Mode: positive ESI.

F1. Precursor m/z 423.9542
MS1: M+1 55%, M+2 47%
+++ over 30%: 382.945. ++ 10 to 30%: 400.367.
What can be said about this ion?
Reads as inorganic or metal-containing ion. A better scan would help confirm this. Retention time: 10.0 min. Collision energy 35.

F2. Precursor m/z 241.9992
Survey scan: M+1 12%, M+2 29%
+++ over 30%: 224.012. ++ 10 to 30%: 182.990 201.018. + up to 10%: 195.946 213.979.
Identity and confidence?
Reads as inorganic or metal-containing ion. A better scan would help confirm this. Retention time: 10.0 min. Collision energy 35.

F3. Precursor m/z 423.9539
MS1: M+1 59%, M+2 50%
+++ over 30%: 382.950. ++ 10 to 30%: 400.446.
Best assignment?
Reads as inorganic or metal-containing ion. A better scan would help confirm this. Retention time: 10.0 min. Collision energy 35.

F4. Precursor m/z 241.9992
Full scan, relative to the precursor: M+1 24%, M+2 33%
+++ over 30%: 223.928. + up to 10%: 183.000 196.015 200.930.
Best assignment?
Reads as inorganic or metal-containing ion. A better scan would help confirm this. Retention time: 10.0 min. Collision energy 35.

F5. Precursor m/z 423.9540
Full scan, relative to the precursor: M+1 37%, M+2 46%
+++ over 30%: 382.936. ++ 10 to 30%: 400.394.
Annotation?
Reads as inorganic or metal-containing ion. Retention time: 10.0 min. Collision energy 35.

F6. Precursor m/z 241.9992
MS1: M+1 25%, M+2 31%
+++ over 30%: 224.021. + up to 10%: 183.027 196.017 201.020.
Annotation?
Reads as inorganic or metal-containing ion. A better scan would help confirm this. Retention time: 10.1 min. Collision energy 35.

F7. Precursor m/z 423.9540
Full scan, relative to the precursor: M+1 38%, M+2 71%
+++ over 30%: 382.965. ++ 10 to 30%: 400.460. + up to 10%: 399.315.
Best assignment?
Reads as inorganic or metal-containing ion. A better scan would help confirm this. Retention time: 10.1 min. Collision energy 35.

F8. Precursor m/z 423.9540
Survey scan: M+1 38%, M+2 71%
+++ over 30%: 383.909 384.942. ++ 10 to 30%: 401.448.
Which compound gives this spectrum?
Reads as inorganic or metal-containing ion. Retention time: 10.1 min. Collision energy 35.

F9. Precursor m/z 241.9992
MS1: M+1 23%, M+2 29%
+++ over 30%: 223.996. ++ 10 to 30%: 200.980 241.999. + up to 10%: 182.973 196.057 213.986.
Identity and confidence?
Reads as inorganic or metal-containing ion. A better scan would help confirm this. Retention time: 10.1 min. Collision energy 35.

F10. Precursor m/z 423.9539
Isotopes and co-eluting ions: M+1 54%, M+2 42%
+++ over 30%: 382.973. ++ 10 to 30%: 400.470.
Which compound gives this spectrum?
Reads as inorganic or metal-containing ion. A better scan would help confirm this. Retention time: 10.1 min. Collision energy 35.

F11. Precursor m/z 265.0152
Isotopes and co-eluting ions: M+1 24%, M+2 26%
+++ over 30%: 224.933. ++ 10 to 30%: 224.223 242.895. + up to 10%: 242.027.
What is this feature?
Reads as inorganic or metal-containing ion. Retention time: 10.1 min. Collision energy 35.

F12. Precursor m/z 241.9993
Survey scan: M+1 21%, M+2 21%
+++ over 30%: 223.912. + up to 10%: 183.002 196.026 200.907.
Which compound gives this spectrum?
Reads as inorganic or metal-containing ion. A better scan would help confirm this. Retention time: 10.1 min. Collision energy 35.

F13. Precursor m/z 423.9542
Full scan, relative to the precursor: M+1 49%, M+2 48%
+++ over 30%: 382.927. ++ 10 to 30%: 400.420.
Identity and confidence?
Reads as inorganic or metal-containing ion. A better scan would help confirm this. Retention time: 10.1 min. Collision energy 35.

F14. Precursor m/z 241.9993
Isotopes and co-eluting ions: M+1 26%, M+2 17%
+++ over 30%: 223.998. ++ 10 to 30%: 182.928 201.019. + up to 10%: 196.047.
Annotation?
Reads as inorganic or metal-containing ion. A better scan would help confirm this. Retention time: 10.1 min. Collision energy 35.

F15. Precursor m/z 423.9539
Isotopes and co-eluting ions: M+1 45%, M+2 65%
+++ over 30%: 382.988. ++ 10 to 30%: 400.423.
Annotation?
Reads as inorganic or metal-containing ion. A better scan would help confirm this. Retention time: 10.1 min. Collision energy 35.

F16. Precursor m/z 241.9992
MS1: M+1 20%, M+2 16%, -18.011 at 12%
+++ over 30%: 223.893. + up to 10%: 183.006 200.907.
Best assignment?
Reads as inorganic or metal-containing ion. Retention time: 10.2 min. Collision energy 35.

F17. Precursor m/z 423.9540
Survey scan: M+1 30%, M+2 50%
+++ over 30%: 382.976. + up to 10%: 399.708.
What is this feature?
Reads as inorganic or metal-containing ion. A better scan would help confirm this. Retention time: 10.2 min. Collision energy 35.

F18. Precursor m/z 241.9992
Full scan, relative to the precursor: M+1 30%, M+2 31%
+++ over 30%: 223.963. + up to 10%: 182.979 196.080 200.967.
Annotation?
Reads as inorganic or metal-containing ion. Retention time: 10.2 min. Collision energy 35.

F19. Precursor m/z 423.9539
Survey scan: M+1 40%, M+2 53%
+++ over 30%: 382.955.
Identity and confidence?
Reads as inorganic or metal-containing ion. A better scan would help confirm this. Retention time: 10.2 min. Collision energy 35.

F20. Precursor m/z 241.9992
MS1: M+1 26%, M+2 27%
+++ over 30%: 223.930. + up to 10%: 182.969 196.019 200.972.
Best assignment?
Reads as inorganic or metal-containing ion. Retention time: 10.2 min. Collision energy 35.

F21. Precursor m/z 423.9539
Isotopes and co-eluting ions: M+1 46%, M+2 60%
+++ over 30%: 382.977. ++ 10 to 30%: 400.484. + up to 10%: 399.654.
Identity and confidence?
Reads as inorganic or metal-containing ion. A better scan would help confirm this. Retention time: 10.2 min. Collision energy 35.

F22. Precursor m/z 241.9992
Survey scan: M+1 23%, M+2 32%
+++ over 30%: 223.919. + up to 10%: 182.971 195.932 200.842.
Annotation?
Reads as inorganic or metal-containing ion. Retention time: 10.2 min. Collision energy 35.

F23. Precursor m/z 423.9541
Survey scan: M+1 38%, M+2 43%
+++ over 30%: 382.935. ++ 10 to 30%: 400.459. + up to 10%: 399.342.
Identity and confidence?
Reads as inorganic or metal-containing ion. A better scan would help confirm this. Retention time: 10.2 min. Collision energy 35.

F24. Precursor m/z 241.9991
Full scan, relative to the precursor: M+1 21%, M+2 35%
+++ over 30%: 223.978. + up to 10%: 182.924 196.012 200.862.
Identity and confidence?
Reads as inorganic or metal-containing ion. Retention time: 10.2 min. Collision energy 35.

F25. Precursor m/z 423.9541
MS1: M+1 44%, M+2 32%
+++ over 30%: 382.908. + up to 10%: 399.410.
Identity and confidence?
Reads as inorganic or metal-containing ion. A better scan would help confirm this. Retention time: 10.3 min. Collision energy 35.

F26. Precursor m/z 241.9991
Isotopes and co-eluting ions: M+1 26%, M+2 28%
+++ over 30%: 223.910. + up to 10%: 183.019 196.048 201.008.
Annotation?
Reads as inorganic or metal-containing ion. Retention time: 10.3 min. Collision energy 35.

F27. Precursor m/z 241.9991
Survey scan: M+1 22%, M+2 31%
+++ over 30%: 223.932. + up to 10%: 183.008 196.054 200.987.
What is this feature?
Reads as inorganic or metal-containing ion. A better scan would help confirm this. Retention time: 10.3 min. Collision energy 35.

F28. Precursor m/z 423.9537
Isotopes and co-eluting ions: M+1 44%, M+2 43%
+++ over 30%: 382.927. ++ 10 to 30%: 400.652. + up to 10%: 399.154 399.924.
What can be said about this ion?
Reads as inorganic or metal-containing ion. Retention time: 10.3 min. Collision energy 35.

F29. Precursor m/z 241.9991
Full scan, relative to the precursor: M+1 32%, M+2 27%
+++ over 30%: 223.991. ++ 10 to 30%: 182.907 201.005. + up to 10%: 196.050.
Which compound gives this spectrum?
Reads as inorganic or metal-containing ion. A better scan would help confirm this. Retention time: 10.3 min. Collision energy 35.

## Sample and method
Listed for the study as a whole: Petroselinum crispum, blank sample
Instrument: LTQ-FT (Thermo Fisher Scientific)
Sample: treatment: cultivation shelf grown; tissue: root; cultivar: Paramount; organism: Petroselinum crispum
Project: LC-MS analysis of parsley
Repository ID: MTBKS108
